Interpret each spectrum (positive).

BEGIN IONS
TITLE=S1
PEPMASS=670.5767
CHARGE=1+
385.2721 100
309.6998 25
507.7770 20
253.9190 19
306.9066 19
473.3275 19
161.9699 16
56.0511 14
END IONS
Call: Ion formula probably C43H76NO4+.

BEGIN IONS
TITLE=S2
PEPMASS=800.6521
184.0727 100 C5H15NO4P+
800.6463 7 C46H91NO7P+ (precursor)
END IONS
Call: Probably PC O-38:2, C46H90NO7P, as [M+H]+.

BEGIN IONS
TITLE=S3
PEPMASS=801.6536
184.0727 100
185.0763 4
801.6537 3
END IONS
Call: Probably PC O-38:2, C46H90NO7P, as [M+H]+. The selected precursor is its M+1 isotope peak.

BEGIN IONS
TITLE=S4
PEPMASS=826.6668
184.0727 100 C5H15NO4P+
826.6554 8
609.9711 4
159.0530 4
65.0201 3
END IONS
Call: C48H93NO7P+; most likely C48H92NO7P as [M+H]+. No structure assigned. Likely class: Glycerophospholipids.

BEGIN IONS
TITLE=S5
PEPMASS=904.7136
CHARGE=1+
184.0727 100 C5H15NO4P+
842.2231 8
478.2793 8
863.7315 7
486.5683 7
580.7430 6
146.9851 6
242.9417 6
120.9655 6
115.0881 5
85.0643 5 C5H9O+
END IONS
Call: Probably PC O-46:6, C54H98NO7P, as [M+H]+.

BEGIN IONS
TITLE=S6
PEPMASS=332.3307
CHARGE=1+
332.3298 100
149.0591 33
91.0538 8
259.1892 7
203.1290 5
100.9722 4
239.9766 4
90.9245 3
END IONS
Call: Ion formula probably C23H42N+.

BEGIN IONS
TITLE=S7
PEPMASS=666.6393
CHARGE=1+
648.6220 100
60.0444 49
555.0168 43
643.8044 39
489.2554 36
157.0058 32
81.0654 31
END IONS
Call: Ion formula probably C42H84NO4+. Much of the strong signal is not assigned to this ion.

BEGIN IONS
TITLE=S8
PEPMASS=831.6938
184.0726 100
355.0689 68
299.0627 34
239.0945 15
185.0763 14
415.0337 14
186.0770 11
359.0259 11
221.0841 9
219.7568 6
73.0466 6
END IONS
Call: Likely siloxane background ion.

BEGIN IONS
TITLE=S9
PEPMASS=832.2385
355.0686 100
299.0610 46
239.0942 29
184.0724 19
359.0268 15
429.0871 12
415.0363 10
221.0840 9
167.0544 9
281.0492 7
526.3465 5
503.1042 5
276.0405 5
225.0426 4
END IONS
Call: Likely siloxane background ion.

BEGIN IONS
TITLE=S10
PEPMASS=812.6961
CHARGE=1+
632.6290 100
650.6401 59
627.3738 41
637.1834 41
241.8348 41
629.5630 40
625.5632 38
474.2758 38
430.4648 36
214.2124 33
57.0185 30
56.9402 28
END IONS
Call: Ion formula probably C48H94NO8+. Much of the strong signal is not assigned to this ion.

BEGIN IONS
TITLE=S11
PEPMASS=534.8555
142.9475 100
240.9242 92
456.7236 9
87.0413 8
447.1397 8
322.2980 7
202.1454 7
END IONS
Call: Likely inorganic or metal-containing ion.

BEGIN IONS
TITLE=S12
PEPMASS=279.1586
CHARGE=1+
149.0228 100 C8H5O3+ (loss of C8H18O)
57.0700 22 C4H9+
167.0337 3
205.0853 2
END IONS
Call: [M+H]+ of C16H22O4; a weak lead is Dibutyl phthalate, CCCCOC(=O)c1ccccc1C(=O)OCCCC or something close to it. Likely class: Benzene and substituted derivatives.
Possible structures for C16H22O4 [M+H]+ (probability): Dibutyl phthalate, CCCCOC(=O)c1ccccc1C(=O)OCCCC, p=0.52; Diisobutyl phthalate, CC(C)COC(=O)c1ccccc1C(=O)OCC(C)C, p=0.15; other, p=0.33

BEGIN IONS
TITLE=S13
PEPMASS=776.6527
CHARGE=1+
184.0727 100 C5H15NO4P+
776.6493 7 C44H91NO7P+ (precursor)
END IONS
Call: C44H91NO7P+; most likely C44H90NO7P as [M+H]+. No structure assigned. Likely class: Glycerophospholipids.

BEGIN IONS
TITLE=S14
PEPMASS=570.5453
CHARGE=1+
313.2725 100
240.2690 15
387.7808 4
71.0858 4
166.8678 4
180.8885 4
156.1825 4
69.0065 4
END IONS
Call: Candidate ion formulas, none certain: C35H72NO4+ 0.68.

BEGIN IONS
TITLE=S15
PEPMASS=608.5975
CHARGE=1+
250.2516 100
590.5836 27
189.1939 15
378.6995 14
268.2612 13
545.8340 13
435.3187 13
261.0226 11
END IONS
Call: Losses from the precursor: H2O to 590.5836. Candidate ion formulas, none certain: C39H78NO3+ 0.92. Top candidate: [M+H]+ of C39H77NO3. If C39H78NO3+: fragments: 590.5836 C39H76NO2+, 250.2516 C17H32N+.

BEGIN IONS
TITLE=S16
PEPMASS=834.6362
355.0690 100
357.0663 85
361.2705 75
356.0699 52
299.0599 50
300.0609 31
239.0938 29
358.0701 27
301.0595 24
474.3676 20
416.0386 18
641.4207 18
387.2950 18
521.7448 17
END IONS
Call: Ion formula probably C49H89NO7P+.

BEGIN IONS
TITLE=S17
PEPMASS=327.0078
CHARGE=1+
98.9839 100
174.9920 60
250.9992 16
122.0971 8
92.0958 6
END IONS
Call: Ion formula probably C9H19Cl3O4P+.
Possible structures for C9H18Cl3O4P [M+H]+ (probability): Tris(2-chloropropyl) phosphate, CC(Cl)COP(=O)(OCC(C)Cl)OCC(C)Cl, p=0.39; Tris(1-chloro-2-propyl)phosphate, CC(CCl)OP(=O)(OC(C)CCl)OC(C)CCl, p=0.17; bis(1-chloropropan-2-yl) 2-chloropropyl phosphate, CC(Cl)COP(=O)(OC(C)CCl)OC(C)CCl, p=0.06; 1-chloropropan-2-yl bis(2-chloropropyl) phosphate, CC(Cl)COP(=O)(OCC(C)Cl)OC(C)CCl, p=0.04; Tris(3-chloropropyl) phosphate, O=P(OCCCCl)(OCCCCl)OCCCCl, p=0.04; other, p=0.30

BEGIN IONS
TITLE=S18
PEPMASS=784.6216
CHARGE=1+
339.2878 100 C21H39O3+
446.3360 20 C24H49NO4P+
311.2560 16 C19H35O3+
643.5980 11 C43H79O3+ (loss of C2H8NO4P)
593.3162 7
466.9279 7
193.9383 7
112.0107 6
68.8995 5
END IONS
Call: C45H87NO7P+; most likely C45H86NO7P as [M+H]+. No structure assigned. Likely class: Glycerophospholipids.

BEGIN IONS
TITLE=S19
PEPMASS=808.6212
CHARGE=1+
361.2725 100 C23H37O3+
181.8255 30
651.6489 30
110.9214 23
END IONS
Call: Ion formula probably C47H87NO7P+. Likely class: Glycerophospholipids.

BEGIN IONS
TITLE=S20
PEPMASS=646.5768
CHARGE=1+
361.2731 100 C23H37O3+
302.3079 18
150.0735 15
101.9684 14
81.0495 14
END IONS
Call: Ion formula probably C41H76NO4+.

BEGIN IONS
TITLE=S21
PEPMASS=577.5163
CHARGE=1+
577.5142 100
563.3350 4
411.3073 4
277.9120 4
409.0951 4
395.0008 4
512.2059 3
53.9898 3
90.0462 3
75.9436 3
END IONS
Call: Composition C35H70NaO4+; not identified further. This ion alone may not settle the call.

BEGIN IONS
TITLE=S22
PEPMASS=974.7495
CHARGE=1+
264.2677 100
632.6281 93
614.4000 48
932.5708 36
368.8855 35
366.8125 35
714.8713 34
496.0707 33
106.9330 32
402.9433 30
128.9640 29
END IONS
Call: C54H104NO13+; most likely C54H103NO13 as [M+H]+. No structure assigned.

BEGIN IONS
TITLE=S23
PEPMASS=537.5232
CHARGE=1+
537.5211 100 C35H69O3+ (precursor)
71.0853 92 C5H11+
85.1009 82 C6H13+
57.0700 73 C4H9+
57.0337 31 C3H5O+
466.6504 18
146.0388 16
236.8147 15
223.2215 14
113.1448 14
END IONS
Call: Ion formula probably C35H69O3+.

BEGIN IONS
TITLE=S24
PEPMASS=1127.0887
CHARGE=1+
313.2723 100 C19H37O3+
537.5229 71
85.1006 4 C6H13+
285.2412 3
588.1140 3
174.0427 3
393.2911 2
83.0168 2
END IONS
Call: Ion formula probably C70H144NO8+.

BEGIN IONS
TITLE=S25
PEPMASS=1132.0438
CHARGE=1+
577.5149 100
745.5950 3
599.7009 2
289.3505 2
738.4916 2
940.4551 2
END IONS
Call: Composition C70H140NaO8+; not identified further. This ion alone may not settle the call. Much of the strong signal is not assigned to this ion.

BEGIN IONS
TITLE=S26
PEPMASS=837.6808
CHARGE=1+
778.6053 100 C44H86NNaO6P+ (loss of C3H9N)
654.6144 65
837.6736 44 C47H95N2NaO6P+ (precursor)
86.0961 21 C5H12N+
778.7536 13
94.8792 9
END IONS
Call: C47H95N2NaO6P+; most likely C47H95N2O6P as [M+Na]+. No structure assigned. Likely class: Sphingolipids.

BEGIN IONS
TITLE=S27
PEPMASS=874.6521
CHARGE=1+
689.6400 100 C45H85O4+ (loss of C3H8NO6P)
184.0726 13 C5H15NO4P+
689.5330 8
429.5515 6
215.3923 5
76.6268 5
80.3420 4
66.2261 3
END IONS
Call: Probably PS 42:1, C48H92NO10P, as [M+H]+.

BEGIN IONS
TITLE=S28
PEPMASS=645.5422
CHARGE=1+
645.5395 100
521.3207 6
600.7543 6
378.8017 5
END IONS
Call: Composition C39H74NaO5+; not identified further. This ion alone may not settle the call.

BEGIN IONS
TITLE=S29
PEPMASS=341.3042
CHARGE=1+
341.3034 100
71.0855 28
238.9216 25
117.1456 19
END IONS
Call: Ion formula probably C21H41O3+. May be an in-source fragment.

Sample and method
Organism: Homo sapiens
Acquired on: Thermo Q Exactive Orbitrap
Preparation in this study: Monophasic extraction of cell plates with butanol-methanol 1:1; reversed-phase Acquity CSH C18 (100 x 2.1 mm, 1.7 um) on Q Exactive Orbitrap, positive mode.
Strain: CWR22res
Material: prostate cancer cells
Genotype: THEM6 overexpression
Extract: butanol-methanol 1:1
This injection: condition: CWR22res_T6_OE
Project: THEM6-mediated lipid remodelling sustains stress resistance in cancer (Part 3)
